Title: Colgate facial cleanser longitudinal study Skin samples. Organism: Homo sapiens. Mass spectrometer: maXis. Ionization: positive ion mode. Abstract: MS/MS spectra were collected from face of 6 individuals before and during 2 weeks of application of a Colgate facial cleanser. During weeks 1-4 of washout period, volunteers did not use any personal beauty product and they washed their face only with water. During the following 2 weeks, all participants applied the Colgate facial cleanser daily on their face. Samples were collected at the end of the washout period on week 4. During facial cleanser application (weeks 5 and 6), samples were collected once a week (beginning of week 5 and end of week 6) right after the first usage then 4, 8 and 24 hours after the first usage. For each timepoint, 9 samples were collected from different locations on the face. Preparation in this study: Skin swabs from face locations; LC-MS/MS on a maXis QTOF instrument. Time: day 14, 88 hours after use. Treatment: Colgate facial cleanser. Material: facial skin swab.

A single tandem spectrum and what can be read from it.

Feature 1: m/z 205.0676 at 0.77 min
big peaks: 99.005 [C2H4NaO3+] 188.070
mid-size peaks: 175.021 [C4H8NaO6+ loss of C2H6] 205.069 [precursor]
small peaks: 81.031 [C3H6NaO+] 130.021 140.031 146.060 155.019 176.028 181.950 186.993 188.010 189.073
Assignment: Ion C6H14NaO6+, likely [M+Na]+ of C6H14O6; structure open. Another ion of the same compound would help confirm this.
